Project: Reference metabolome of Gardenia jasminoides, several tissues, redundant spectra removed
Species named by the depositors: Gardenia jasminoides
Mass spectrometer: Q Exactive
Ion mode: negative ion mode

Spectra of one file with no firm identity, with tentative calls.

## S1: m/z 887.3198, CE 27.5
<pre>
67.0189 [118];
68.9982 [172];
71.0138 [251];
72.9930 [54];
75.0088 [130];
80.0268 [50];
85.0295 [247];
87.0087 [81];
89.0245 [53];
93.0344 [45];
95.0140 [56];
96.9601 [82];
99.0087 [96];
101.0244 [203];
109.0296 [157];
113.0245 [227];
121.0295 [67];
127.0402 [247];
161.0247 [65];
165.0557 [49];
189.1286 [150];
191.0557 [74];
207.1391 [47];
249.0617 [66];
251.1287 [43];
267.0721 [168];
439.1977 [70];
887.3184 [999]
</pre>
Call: Best ion formula, uncertain: C40H55O22-.
Peak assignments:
- m/z 887.3184 C40H55O22- precursor
- m/z 439.1977 C22H31O9-
- m/z 267.0721 C9H15O9-
- m/z 251.1287 C14H19O4-
- m/z 249.0617 C9H13O8-
- m/z 207.1391 C13H19O2-
- m/z 191.0557 C7H11O6-
- m/z 189.1286 C13H17O-
- m/z 165.0557 C9H9O3-
- m/z 161.0247 C9H5O3-
- m/z 127.0402 C6H7O3-
- m/z 121.0295 C7H5O2-
- m/z 113.0245 C5H5O3-
- m/z 109.0296 C6H5O2-
- m/z 101.0244 C4H5O3-
- m/z 99.0087 C4H3O3-
- m/z 95.0140 C5H3O2-
- m/z 93.0344 C6H5O-
- m/z 89.0245 C3H5O3-
- m/z 87.0087 C3H3O3-
- m/z 85.0295 C4H5O2-
- m/z 80.0268 C5H4O-•
- m/z 75.0088 C2H3O3-
- m/z 72.9930 C2HO3-
- m/z 71.0138 C3H3O2-
- m/z 68.9982 C3HO2-
- m/z 67.0189 C4H3O-

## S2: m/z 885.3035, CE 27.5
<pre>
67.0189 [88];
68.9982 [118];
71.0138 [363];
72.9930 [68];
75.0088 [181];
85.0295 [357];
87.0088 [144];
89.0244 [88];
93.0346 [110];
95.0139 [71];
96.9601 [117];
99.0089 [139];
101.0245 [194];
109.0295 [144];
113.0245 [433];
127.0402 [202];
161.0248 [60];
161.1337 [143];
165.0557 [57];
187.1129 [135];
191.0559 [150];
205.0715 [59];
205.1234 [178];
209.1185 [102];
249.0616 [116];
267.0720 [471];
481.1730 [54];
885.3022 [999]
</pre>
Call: By mass alone: 161.1337 C12H17-, 127.0402 C6H7O3-, 113.0245 C5H5O3-, 109.0295 C6H5O2-, 101.0245 C4H5O3-, 99.0089 C4H3O3-, 95.0139 C5H3O2-, 93.0346 C6H5O-, 89.0244 C3H5O3-, 87.0088 C3H3O3-, 85.0295 C4H5O2-, 75.0088 C2H3O3-, 72.9930 C2HO3-, 71.0138 C3H3O2-, 67.0189 C4H3O-.

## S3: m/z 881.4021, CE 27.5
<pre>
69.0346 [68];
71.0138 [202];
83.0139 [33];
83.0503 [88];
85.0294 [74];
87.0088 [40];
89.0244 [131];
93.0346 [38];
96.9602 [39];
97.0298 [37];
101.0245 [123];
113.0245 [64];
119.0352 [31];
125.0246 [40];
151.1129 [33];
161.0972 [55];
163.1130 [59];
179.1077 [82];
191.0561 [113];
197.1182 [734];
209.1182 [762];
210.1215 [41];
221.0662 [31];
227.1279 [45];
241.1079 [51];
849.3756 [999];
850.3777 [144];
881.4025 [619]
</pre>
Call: By mass alone: 163.1130 C11H15O-, 161.0972 C11H13O-, 113.0245 C5H5O3-, 101.0245 C4H5O3-, 89.0244 C3H5O3-, 85.0294 C4H5O2-, 83.0503 C5H7O-, 71.0138 C3H3O2-, 69.0346 C4H5O-.

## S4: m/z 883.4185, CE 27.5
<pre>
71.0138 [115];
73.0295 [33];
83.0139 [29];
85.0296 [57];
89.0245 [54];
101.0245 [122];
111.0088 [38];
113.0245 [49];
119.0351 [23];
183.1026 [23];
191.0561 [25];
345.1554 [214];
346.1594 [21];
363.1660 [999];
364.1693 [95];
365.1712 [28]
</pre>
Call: By mass alone: 101.0245 C4H5O3-, 89.0245 C3H5O3-, 85.0296 C4H5O2-, 71.0138 C3H3O2-.

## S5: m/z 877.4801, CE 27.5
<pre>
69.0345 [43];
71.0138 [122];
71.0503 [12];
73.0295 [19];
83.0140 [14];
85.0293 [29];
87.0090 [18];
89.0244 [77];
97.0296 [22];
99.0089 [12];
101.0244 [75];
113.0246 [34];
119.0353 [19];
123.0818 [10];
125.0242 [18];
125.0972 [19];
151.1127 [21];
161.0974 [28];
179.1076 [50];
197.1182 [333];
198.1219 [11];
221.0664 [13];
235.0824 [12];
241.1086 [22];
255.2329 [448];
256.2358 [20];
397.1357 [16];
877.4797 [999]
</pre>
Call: Best ion formula, uncertain: C43H73O18-.
Peak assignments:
- m/z 877.4797 C43H73O18- precursor
- m/z 255.2329 C16H31O2-
- m/z 241.1086 C12H17O5-
- m/z 197.1182 C11H17O3-
- m/z 179.1076 C11H15O2-
- m/z 161.0974 C11H13O-
- m/z 151.1127 C10H15O-
- m/z 125.0972 C8H13O-
- m/z 125.0242 C6H5O3-
- m/z 119.0353 C4H7O4-
- m/z 113.0246 C5H5O3-
- m/z 101.0244 C4H5O3-
- m/z 97.0296 C5H5O2-
- m/z 89.0244 C3H5O3-
- m/z 87.0090 C3H3O3-
- m/z 85.0293 C4H5O2-
- m/z 73.0295 C3H5O2-
- m/z 71.0138 C3H3O2-
- m/z 69.0345 C4H5O-

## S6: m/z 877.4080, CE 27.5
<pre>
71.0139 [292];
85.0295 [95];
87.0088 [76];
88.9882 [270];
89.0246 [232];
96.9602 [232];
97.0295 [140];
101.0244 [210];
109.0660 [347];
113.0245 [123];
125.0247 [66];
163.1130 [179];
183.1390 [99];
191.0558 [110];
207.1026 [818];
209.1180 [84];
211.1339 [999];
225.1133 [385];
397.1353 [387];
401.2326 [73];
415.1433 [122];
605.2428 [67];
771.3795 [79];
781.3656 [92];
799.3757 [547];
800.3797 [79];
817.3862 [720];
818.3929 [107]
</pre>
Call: Best ion formula, uncertain: C41H65O20-.
Peak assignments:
- m/z 817.3862 C39H61O18- (C2H4O2 lost)
- m/z 799.3757 C39H59O17- (C2H6O3 lost)
- m/z 781.3656 C39H57O16- (C2H8O4 lost)
- m/z 397.1353 C15H25O12-
- m/z 225.1133 C12H17O4-
- m/z 211.1339 C12H19O3-
- m/z 209.1180 C12H17O3-
- m/z 207.1026 C12H15O3-
- m/z 191.0558 C7H11O6-
- m/z 183.1390 C11H19O2-
- m/z 163.1130 C11H15O-
- m/z 125.0247 C6H5O3-
- m/z 113.0245 C5H5O3-
- m/z 109.0660 C7H9O-
- m/z 101.0244 C4H5O3-
- m/z 97.0295 C5H5O2-
- m/z 89.0246 C3H5O3-
- m/z 88.9882 C2HO4-
- m/z 87.0088 C3H3O3-
- m/z 85.0295 C4H5O2-
- m/z 71.0139 C3H3O2-

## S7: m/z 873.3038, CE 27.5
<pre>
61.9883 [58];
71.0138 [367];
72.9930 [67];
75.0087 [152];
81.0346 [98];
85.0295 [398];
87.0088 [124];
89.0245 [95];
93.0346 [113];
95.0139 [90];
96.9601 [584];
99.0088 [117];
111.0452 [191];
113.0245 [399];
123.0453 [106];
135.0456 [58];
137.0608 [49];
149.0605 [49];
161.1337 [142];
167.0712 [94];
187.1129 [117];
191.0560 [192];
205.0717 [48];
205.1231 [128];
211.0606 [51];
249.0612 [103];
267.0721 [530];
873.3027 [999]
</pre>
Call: Best ion formula, uncertain: C39H53O22-.
Peak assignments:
- m/z 873.3027 C39H53O22- precursor
- m/z 267.0721 C9H15O9-
- m/z 249.0612 C9H13O8-
- m/z 205.1231 C13H17O2-
- m/z 205.0717 C8H13O6-
- m/z 191.0560 C7H11O6-
- m/z 187.1129 C13H15O-
- m/z 167.0712 C9H11O3-
- m/z 161.1337 C12H17-
- m/z 149.0605 C9H9O2-
- m/z 137.0608 C8H9O2-
- m/z 135.0456 C8H7O2-
- m/z 123.0453 C7H7O2-
- m/z 113.0245 C5H5O3-
- m/z 111.0452 C6H7O2-
- m/z 99.0088 C4H3O3-
- m/z 95.0139 C5H3O2-
- m/z 93.0346 C6H5O-
- m/z 89.0245 C3H5O3-
- m/z 87.0088 C3H3O3-
- m/z 85.0295 C4H5O2-
- m/z 81.0346 C5H5O-
- m/z 75.0087 C2H3O3-
- m/z 72.9930 C2HO3-
- m/z 71.0138 C3H3O2-

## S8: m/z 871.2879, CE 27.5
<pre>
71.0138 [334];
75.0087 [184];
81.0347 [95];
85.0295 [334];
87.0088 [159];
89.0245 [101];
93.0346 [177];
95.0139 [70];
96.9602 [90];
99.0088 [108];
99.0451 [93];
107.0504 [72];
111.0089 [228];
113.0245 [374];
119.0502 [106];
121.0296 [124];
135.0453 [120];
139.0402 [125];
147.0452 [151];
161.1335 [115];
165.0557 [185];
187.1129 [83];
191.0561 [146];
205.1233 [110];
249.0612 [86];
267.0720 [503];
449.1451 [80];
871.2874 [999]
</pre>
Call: Best ion formula, uncertain: C39H51O22-.
Peak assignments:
- m/z 871.2874 C39H51O22- precursor
- m/z 449.1451 C22H25O10-
- m/z 267.0720 C9H15O9-
- m/z 249.0612 C9H13O8-
- m/z 205.1233 C13H17O2-
- m/z 191.0561 C7H11O6-
- m/z 187.1129 C13H15O-
- m/z 165.0557 C9H9O3-
- m/z 161.1335 C12H17-
- m/z 147.0452 C9H7O2-
- m/z 139.0402 C7H7O3-
- m/z 135.0453 C8H7O2-
- m/z 121.0296 C7H5O2-
- m/z 119.0502 C8H7O-
- m/z 113.0245 C5H5O3-
- m/z 111.0089 C5H3O3-
- m/z 107.0504 C7H7O-
- m/z 99.0451 C5H7O2-
- m/z 99.0088 C4H3O3-
- m/z 95.0139 C5H3O2-
- m/z 93.0346 C6H5O-
- m/z 89.0245 C3H5O3-
- m/z 87.0088 C3H3O3-
- m/z 85.0295 C4H5O2-
- m/z 81.0347 C5H5O-
- m/z 75.0087 C2H3O3-
- m/z 71.0138 C3H3O2-

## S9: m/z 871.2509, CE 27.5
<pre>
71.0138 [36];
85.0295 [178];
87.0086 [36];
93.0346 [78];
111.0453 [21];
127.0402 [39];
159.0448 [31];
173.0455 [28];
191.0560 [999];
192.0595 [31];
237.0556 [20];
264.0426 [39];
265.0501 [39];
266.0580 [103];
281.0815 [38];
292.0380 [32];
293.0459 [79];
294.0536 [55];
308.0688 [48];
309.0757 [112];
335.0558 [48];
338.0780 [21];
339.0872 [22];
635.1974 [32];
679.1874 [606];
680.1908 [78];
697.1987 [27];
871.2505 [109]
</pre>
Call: By mass alone: 93.0346 C6H5O-, 85.0295 C4H5O2-.

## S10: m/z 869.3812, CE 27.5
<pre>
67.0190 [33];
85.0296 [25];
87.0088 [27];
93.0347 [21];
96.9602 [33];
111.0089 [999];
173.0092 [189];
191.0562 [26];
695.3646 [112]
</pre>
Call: Best ion formula, uncertain: C42H61O19-.
Peak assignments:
- m/z 695.3646 C36H55O13-
- m/z 173.0092 C6H5O6-
- m/z 111.0089 C5H3O3-

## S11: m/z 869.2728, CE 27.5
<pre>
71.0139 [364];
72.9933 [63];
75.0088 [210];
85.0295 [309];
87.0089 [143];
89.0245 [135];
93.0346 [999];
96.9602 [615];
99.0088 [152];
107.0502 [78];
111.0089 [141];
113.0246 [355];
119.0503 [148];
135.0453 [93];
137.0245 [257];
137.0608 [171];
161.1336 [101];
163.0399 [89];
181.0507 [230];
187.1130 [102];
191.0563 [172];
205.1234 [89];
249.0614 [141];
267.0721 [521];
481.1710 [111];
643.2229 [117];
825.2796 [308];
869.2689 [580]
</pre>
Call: By mass alone: 161.1336 C12H17-, 113.0246 C5H5O3-, 111.0089 C5H3O3-, 107.0502 C7H7O-, 99.0088 C4H3O3-, 93.0346 C6H5O-, 89.0245 C3H5O3-, 87.0089 C3H3O3-, 85.0295 C4H5O2-, 75.0088 C2H3O3-, 72.9933 C2HO3-, 71.0139 C3H3O2-.

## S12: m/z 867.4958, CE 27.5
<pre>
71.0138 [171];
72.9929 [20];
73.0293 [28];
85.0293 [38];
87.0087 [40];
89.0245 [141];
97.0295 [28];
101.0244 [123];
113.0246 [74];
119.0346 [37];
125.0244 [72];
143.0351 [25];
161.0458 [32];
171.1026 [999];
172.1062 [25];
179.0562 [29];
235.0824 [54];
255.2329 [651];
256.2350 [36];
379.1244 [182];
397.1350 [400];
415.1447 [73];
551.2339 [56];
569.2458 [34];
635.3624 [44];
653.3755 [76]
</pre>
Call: Best ion formula, uncertain: C42H75O18-.
Peak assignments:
- m/z 653.3755 C31H57O14-
- m/z 397.1350 C15H25O12-
- m/z 379.1244 C15H23O11-
- m/z 255.2329 C16H31O2-
- m/z 235.0824 C9H15O7-
- m/z 171.1026 C9H15O3-
- m/z 125.0244 C6H5O3-
- m/z 113.0246 C5H5O3-
- m/z 101.0244 C4H5O3-
- m/z 89.0245 C3H5O3-
- m/z 87.0087 C3H3O3-
- m/z 71.0138 C3H3O2-

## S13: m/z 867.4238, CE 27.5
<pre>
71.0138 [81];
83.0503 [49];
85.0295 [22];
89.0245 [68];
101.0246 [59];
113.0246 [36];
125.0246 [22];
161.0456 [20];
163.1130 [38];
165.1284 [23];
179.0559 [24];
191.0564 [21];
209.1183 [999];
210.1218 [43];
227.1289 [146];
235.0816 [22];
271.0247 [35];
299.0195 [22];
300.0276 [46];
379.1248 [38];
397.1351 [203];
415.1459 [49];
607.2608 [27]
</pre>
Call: By mass alone: 101.0246 C4H5O3-, 89.0245 C3H5O3-, 71.0138 C3H3O2-.

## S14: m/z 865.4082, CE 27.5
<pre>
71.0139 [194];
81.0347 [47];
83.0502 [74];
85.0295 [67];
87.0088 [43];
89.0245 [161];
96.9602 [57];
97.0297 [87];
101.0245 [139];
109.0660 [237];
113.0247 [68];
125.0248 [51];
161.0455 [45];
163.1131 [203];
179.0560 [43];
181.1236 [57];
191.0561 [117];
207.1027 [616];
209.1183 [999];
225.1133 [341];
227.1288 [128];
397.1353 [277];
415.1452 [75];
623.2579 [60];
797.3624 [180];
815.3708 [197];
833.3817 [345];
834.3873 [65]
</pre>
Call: By mass alone: 163.1131 C11H15O-, 125.0248 C6H5O3-, 113.0247 C5H5O3-, 109.0660 C7H9O-, 101.0245 C4H5O3-, 97.0297 C5H5O2-, 89.0245 C3H5O3-, 85.0295 C4H5O2-, 83.0502 C5H7O-, 71.0139 C3H3O2-.

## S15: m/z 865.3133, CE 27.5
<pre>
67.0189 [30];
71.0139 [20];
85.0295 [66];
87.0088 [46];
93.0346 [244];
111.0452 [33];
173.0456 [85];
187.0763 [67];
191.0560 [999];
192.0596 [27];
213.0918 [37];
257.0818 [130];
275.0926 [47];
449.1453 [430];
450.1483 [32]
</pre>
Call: By mass alone: 93.0346 C6H5O-, 85.0295 C4H5O2-.
